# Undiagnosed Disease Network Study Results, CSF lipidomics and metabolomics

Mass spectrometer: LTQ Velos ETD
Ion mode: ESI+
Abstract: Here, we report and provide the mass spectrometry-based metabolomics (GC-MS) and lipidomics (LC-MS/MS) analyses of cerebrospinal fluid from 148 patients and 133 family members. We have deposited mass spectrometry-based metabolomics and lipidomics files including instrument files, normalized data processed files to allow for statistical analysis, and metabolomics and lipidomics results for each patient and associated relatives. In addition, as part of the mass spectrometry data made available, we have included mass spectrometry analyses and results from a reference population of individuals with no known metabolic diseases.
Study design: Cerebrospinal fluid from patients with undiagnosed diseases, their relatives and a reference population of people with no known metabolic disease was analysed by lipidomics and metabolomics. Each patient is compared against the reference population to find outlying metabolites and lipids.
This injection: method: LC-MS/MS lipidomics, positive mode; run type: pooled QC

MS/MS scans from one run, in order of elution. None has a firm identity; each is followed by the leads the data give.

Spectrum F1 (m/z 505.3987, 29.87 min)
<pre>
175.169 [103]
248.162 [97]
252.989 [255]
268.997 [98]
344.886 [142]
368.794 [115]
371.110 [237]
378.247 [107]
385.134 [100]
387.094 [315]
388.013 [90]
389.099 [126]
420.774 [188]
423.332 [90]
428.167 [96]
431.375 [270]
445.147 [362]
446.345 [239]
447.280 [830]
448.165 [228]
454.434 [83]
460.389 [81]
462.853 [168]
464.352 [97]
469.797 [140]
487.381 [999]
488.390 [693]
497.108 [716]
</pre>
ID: Best ion formula, uncertain: C30H53N2O4+.

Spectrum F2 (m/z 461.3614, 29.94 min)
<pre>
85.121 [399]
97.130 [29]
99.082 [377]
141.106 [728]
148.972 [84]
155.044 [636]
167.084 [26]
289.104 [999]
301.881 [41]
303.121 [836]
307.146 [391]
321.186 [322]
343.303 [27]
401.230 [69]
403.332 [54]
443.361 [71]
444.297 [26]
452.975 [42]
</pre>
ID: Best ion formula, uncertain: C29H49O4+. This ion alone may not settle the call. Much of the strong signal is not assigned to this ion.

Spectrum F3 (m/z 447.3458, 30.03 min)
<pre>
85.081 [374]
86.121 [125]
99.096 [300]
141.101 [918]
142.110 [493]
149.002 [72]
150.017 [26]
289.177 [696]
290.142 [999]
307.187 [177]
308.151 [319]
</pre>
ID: Best ion formula, uncertain: C28H47O4+. This scan alone may not settle the call. Much of the strong signal is not assigned to this ion.

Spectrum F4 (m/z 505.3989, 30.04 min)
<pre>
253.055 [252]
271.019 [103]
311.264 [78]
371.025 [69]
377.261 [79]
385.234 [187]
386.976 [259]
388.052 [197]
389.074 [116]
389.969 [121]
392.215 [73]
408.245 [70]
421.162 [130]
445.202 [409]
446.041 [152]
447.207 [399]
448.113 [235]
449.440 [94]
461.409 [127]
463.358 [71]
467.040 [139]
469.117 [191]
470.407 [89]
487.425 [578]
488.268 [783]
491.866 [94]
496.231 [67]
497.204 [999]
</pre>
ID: Best ion formula, uncertain: C30H53N2O4+. This scan alone may not settle the call. Much of the strong signal is not assigned to this ion.

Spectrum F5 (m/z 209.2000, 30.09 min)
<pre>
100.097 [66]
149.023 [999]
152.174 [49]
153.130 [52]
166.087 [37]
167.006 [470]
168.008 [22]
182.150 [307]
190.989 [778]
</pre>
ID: Reads as siloxane background ion. This scan alone may not settle the call. Estimated probability 0.87.

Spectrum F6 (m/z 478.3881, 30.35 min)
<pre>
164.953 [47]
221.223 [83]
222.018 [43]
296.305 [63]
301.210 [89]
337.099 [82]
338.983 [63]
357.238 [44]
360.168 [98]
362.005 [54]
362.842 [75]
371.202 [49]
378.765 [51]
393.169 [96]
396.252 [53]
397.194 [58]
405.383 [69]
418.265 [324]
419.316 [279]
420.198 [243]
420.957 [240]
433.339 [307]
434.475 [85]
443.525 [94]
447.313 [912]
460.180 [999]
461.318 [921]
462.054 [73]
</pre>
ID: Best ion formula, uncertain: C29H52NO4+. This scan alone may not settle the call. Much of the strong signal is not assigned to this ion.

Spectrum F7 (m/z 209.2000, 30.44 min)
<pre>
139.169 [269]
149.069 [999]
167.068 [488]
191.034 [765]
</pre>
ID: Reads as siloxane background ion. This scan alone may not settle the call. Estimated probability 0.84.

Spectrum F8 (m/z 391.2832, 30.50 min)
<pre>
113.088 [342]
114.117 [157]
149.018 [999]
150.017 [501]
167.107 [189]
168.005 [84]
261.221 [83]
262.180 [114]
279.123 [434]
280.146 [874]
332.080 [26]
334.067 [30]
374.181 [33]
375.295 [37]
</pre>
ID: Best ion formula, uncertain: C24H39O4+. Much of the strong signal is not assigned to this ion.
